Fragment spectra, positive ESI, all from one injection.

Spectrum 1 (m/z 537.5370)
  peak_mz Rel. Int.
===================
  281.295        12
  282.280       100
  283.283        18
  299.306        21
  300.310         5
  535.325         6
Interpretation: [M+H]+ of C34H68N2O2; a weak lead is N-[2-(hexadecanoylamino)ethyl]hexadecanamide, CCCCCCCCCCCCCCCC(=O)NCCNC(=O)CCCCCCCCCCCCCCC or something close to it. Likely class: Fatty Acyls. Eluted at 719 s.
Possible structures for C34H68N2O2 [M+H]+ (probability): N-[2-(hexadecanoylamino)ethyl]hexadecanamide, CCCCCCCCCCCCCCCC(=O)NCCNC(=O)CCCCCCCCCCCCCCC: 0.68; not listed: 0.32

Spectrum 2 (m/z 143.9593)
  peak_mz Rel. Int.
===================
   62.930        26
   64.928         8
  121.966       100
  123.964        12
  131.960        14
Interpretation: Reads as inorganic or metal-containing ion. Eluted at 755 s.

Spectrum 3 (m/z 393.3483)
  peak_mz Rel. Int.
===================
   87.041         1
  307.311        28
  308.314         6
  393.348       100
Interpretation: Tentative composition C24H45N2O2+. Eluted at 436 s.

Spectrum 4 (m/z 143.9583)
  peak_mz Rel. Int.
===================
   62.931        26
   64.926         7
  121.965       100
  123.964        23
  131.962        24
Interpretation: Reads as inorganic or metal-containing ion. Eluted at 757 s.

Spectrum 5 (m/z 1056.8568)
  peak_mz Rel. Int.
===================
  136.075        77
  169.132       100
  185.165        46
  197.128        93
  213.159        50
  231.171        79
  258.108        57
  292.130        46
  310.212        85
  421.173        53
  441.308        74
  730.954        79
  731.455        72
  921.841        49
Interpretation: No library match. Formula: undetermined. Eluted at 313 s.

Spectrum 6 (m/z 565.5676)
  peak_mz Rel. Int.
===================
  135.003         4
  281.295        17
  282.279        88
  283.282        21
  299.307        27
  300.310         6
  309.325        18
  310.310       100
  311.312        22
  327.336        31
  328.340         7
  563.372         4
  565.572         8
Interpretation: [M+H]+ of C36H72N2O2; a weak lead is N-[2-(hexadecanoylamino)ethyl]octadecanamide, CCCCCCCCCCCCCCCCCC(=O)NCCNC(=O)CCCCCCCCCCCCCCC or something close to it. Likely class: Fatty Acyls. Eluted at 786 s.
Possible structures for C36H72N2O2 [M+H]+ (probability): N-[2-(hexadecanoylamino)ethyl]octadecanamide, CCCCCCCCCCCCCCCCCC(=O)NCCNC(=O)CCCCCCCCCCCCCCC: 0.64; not listed: 0.36

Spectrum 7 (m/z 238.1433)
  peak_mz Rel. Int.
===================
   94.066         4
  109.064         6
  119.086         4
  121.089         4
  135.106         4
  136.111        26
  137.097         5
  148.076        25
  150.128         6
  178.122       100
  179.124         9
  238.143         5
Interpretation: C13H20NO3+; most likely C13H19NO3 as [M+H]+. No structure assigned. Eluted at 331 s.

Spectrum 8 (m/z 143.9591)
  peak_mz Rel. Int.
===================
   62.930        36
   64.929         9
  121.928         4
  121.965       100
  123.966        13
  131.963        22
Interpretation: Reads as inorganic or metal-containing ion. Eluted at 734 s.

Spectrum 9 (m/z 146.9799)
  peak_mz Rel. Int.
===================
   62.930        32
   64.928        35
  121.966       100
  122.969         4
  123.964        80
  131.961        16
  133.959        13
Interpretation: Reads as inorganic or metal-containing ion. Eluted at 788 s.

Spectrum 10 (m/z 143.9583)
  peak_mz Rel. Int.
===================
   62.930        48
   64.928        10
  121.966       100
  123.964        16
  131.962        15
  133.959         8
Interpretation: Reads as inorganic or metal-containing ion. Eluted at 732 s.

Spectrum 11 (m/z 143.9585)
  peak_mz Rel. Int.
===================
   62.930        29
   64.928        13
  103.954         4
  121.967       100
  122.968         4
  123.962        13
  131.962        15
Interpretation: Reads as inorganic or metal-containing ion. Eluted at 736 s.

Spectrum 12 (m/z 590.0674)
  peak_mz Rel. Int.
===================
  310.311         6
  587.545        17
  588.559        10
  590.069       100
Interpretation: Reads as inorganic or metal-containing ion. A better scan would help confirm this. Eluted at 642 s.

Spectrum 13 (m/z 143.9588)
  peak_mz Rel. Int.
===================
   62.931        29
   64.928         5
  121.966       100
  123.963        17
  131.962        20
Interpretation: Reads as inorganic or metal-containing ion. Eluted at 737 s.

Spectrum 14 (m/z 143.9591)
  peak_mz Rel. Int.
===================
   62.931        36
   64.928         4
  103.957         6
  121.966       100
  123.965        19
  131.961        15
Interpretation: Reads as inorganic or metal-containing ion. Eluted at 731 s.

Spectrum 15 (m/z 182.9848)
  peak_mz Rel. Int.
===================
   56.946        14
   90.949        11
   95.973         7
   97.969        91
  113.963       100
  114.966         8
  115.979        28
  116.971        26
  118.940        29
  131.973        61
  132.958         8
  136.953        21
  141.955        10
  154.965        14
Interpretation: Reads as inorganic or metal-containing ion. Eluted at 805 s.

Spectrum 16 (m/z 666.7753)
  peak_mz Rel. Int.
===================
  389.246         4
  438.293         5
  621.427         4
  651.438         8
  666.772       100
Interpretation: Reads as inorganic or metal-containing ion. A better scan would help confirm this. Eluted at 698 s.

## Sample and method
Source given for the study: food metagenome
Mass spectrometer: maXis
This injection: material: food; extract: ethanol-water; method: C18 reverse phase, positive ESI, maXis Impact HD
Data set: GFOP - Food - Plate1-26;28
Tags: Food, Global FoodOmics, GFOP, Beverage
